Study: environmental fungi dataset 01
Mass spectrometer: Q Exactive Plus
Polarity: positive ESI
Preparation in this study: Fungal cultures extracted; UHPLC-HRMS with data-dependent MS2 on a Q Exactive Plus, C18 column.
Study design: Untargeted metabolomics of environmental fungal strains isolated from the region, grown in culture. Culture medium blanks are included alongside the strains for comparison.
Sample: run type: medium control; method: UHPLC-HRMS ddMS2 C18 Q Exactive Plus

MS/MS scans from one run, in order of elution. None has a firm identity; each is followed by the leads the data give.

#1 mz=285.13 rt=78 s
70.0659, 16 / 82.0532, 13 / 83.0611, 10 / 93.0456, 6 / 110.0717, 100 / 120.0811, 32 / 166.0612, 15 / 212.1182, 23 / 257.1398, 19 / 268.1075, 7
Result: No annotation.

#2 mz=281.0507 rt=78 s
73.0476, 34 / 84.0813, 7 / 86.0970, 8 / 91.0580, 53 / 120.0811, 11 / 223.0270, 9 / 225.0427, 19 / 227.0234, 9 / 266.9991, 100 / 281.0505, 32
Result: Reads as siloxane background ion.

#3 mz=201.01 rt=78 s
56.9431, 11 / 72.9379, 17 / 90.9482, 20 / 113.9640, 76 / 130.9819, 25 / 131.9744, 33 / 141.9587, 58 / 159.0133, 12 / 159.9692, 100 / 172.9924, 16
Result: Reads as inorganic or metal-containing ion.

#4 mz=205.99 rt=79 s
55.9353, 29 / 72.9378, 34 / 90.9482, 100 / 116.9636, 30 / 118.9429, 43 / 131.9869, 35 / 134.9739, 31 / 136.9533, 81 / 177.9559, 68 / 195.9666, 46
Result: Reads as inorganic or metal-containing ion.

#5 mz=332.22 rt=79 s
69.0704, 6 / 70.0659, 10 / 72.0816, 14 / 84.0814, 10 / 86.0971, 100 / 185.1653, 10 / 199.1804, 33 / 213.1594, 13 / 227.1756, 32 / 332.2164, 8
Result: Unassigned.

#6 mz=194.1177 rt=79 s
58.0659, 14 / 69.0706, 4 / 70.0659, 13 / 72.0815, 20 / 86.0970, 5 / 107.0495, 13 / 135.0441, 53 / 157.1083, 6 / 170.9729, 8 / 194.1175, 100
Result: Not annotated.

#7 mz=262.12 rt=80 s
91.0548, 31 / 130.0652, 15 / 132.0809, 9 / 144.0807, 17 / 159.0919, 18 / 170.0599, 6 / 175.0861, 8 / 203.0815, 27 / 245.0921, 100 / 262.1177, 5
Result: Unassigned.

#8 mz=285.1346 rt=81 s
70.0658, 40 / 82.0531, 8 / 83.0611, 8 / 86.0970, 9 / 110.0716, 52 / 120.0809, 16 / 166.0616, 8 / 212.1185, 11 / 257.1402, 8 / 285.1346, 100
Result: Unknown.

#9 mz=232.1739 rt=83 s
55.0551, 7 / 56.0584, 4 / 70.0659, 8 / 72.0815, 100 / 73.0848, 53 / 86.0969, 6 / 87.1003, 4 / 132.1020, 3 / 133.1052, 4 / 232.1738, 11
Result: Likely formula C11H22N2O3 ([M+H]+, ion C11H23N2O3+). What was isolated is the M+1 isotope of that ion.

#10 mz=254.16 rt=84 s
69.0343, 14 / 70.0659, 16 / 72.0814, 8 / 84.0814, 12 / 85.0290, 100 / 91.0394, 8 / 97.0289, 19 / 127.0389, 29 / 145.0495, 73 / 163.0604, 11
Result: Unknown.

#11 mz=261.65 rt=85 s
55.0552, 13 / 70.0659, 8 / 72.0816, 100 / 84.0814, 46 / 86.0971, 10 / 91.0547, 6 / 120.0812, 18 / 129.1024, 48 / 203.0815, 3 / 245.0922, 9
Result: No annotation.

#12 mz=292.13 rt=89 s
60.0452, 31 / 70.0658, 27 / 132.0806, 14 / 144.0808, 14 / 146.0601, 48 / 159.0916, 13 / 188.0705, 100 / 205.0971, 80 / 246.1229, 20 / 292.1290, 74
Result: No confident match or formula.

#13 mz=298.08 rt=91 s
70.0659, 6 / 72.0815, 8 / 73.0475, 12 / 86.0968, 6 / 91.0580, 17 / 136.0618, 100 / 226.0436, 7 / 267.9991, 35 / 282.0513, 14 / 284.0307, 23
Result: Not annotated.

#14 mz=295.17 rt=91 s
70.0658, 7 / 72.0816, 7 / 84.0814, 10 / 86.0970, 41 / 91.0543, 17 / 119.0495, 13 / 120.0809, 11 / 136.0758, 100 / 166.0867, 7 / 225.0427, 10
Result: Unassigned.

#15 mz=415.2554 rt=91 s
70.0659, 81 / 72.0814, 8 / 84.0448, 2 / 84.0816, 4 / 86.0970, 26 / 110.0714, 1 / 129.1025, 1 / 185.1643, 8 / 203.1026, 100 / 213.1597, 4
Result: Not annotated.
